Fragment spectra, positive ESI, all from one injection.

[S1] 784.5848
strong (>30%): 184.0732 [C5H15NO4P+]
weak (<5%): 784.5846 [C44H83NO8P+ precursor]
Probably PC 36:3, C44H82NO8P, as [M+H]+. (p = 0.79). Elutes at 8.5 min. Collision energy 22.5.

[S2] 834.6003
strong (>30%): 184.0734 [C5H15NO4P+]
medium (5-30%): 834.5993 [C48H85NO8P+ precursor]
C48H85NO8P+; most likely C48H84NO8P as [M+H]+. No structure assigned. Likely class: Glycerophospholipids. (p = 0.87). Elutes at 8.5 min. Collision energy 22.5.

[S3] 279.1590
strong (>30%): 149.0234 [C8H5O3+]
weak (<5%): 205.0859 57.0702
C16H23O4+; most likely C16H22O4 as [M+H]+. No structure assigned. (p = 0.77). Elutes at 8.5 min. Collision energy 22.5.
Structure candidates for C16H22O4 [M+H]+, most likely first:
- 0.40 Dibutyl phthalate, CCCCOC(=O)c1ccccc1C(=O)OCCCC
- 0.09 Diisobutyl phthalate, CC(C)COC(=O)c1ccccc1C(=O)OCC(C)C
- 0.07 Butyl isobutyl phthalate, CCCCOC(=O)c1ccccc1C(=O)OCC(C)C
- 0.06 Octyl hydrogen phthalate, CCCCCCCCOC(=O)c1ccccc1C(=O)O
- 0.38 not listed

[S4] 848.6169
strong (>30%): 184.0733 [C5H15NO4P+]
weak (<5%): 848.6147 [C49H87NO8P+ precursor] 603.8278 274.7877 198.0886 83.9366
Ion formula probably C49H87NO8P+. Likely class: Glycerophospholipids. (p = 0.81). Elutes at 8.5 min. Collision energy 22.5.

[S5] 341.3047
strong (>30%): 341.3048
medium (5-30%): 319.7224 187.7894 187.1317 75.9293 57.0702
Ion formula probably C21H41O3+. May be an in-source fragment. Elutes at 8.6 min. Collision energy 22.5.

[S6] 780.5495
strong (>30%): 639.5342 [C42H71O4+] 591.5359 [C38H71O4+] 184.0729 [C5H15NO4P+]
medium (5-30%): 721.4709 697.1872 597.4828 596.4727 589.3537 546.6600 540.3934 277.1381 185.0768 179.9836 133.8483 86.0969 [C5H12N+]
weak (<5%): 614.6700 139.8500 76.0632 74.0939
Ion formula probably C44H79NO8P+. A better scan would help confirm this. (p = 0.89). Elutes at 8.5 min. Collision energy 22.5.

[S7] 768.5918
strong (>30%): 627.5302 184.0734 [C5H15NO4P+]
medium (5-30%): 768.5945 [C44H83NO7P+ precursor] 626.5228 339.2875 [C21H39O3+]
weak (<5%): 625.5182 585.4857 343.3110 342.3077 341.3041 109.1013 95.0857 [C7H11+] 81.0700
C44H83NO7P+; most likely C44H82NO7P as [M+H]+. No structure assigned. Likely class: Glycerophospholipids. A better scan would help confirm this. (p = 0.85) The spectrum may be mixed. Elutes at 8.5 min. Collision energy 22.5.

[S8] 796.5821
strong (>30%): 184.0732 [C5H15NO4P+]
medium (5-30%): 196.0743 [C6H15NO4P+] 185.0786
weak (<5%): 297.1375 129.0384
Ion formula C45H83NO8P+; adduct and structure open. A better scan would help confirm this. (p = 0.98). Elutes at 8.6 min. Collision energy 22.5.

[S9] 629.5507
strong (>30%): 629.5504 [C41H73O4+ precursor] 341.3054 [C21H41O3+]
medium (5-30%): 205.1947 [C15H25+] 123.1164 [C9H15+] 121.1012 [C9H13+] 109.1014 [C8H13+] 107.0857 [C8H11+] 97.1014 [C7H13+] 95.0856 [C7H11+] 93.0697 [C7H9+] 85.1012 [C6H13+] 83.0856 [C6H11+] 81.0699 [C6H9+] 71.0857 [C5H11+] 67.0546 [C5H7+] 57.0702 [C4H9+]
weak (<5%): 381.6505 287.3219 254.7159 146.1692 135.1168 [C10H15+] 116.9051 99.9333 77.9662 75.0181
Ion formula probably C41H73O4+. (p = 0.74). Elutes at 8.5 min. Collision energy 22.5.

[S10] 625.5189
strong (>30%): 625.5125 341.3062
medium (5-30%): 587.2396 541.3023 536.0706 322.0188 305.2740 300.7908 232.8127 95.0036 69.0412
Ion formula C39H70NaO4+; adduct and structure open. Another ion of the same compound would help confirm this. Much of the strong signal is not assigned to this ion. Elutes at 8.4 min. Collision energy 22.5.

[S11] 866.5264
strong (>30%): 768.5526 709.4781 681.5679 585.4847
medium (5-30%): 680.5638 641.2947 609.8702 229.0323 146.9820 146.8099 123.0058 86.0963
Mass differences fit H3PO4 to 768.5526. Low-mass fragments fit 86.0963 C5H12N+. Elutes at 8.4 min. Collision energy 22.5.

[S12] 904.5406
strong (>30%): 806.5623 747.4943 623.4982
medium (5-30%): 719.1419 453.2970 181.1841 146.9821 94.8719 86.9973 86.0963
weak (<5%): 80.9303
Mass differences fit H3PO4 to 806.5623. Low-mass fragments fit 86.0963 C5H12N+. Elutes at 8.6 min. Collision energy 22.5.

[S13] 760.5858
strong (>30%): 184.0734 [C5H15NO4P+]
medium (5-30%): 185.0770
C42H83NO8P+; most likely C42H82NO8P as [M+H]+. No structure assigned. (p = 0.90). Elutes at 8.5 min. Collision energy 22.5.

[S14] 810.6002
strong (>30%): 184.0733 [C5H15NO4P+]
medium (5-30%): 810.6014 [C46H85NO8P+ precursor]
C46H85NO8P+; most likely C46H84NO8P as [M+H]+. No structure assigned. (p = 0.82). Elutes at 8.4 min. Collision energy 22.5.

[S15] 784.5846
strong (>30%): 184.0733 [C5H15NO4P+]
medium (5-30%): 784.5847 [C44H83NO8P+ precursor]
Probably PC 36:3, C44H82NO8P, as [M+H]+. (p = 0.79). Elutes at 8.6 min. Collision energy 22.5.

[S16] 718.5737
strong (>30%): 184.0734 [C5H15NO4P+]
medium (5-30%): 718.5789 [C40H81NO7P+ precursor] 577.5120
Probably PC O-32:1, C40H80NO7P, as [M+H]+. (p = 0.75). Elutes at 8.5 min. Collision energy 22.5.

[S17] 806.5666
strong (>30%): 806.5684 [C44H82NNaO8P+ precursor] 747.4936 [C41H73NaO8P+] 623.5009 146.9818 [C2H5NaO4P+]
medium (5-30%): 601.5151 [C37H70NaO4+] 184.0737 86.0964 [C5H12N+]
weak (<5%): 791.5106 355.9479 313.2736
Probably PC 36:3, C44H82NO8P, as [M+Na]+. (p = 0.84). Elutes at 8.5 min. Collision energy 22.5.

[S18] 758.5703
strong (>30%): 184.0734 [C5H15NO4P+]
medium (5-30%): 758.5693 [C42H81NO8P+ precursor]
C42H81NO8P+; most likely C42H80NO8P as [M+H]+. No structure assigned. (p = 0.89). Elutes at 8.5 min. Collision energy 22.5.

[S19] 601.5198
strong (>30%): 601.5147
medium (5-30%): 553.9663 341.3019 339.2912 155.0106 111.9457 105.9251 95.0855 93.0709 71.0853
Ion formula probably C39H69O4+. Elutes at 8.5 min. Collision energy 22.5.

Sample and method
Species: Homo sapiens
Mass spectrometer: Thermo Q Exactive Orbitrap
Time: 24 h
Strain: HepG2
Material: HepG2 cells
Method: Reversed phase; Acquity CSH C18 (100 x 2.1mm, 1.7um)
Treatment: desaturase inhibitor
Sample metadata: variable: SDC_i
Dataset: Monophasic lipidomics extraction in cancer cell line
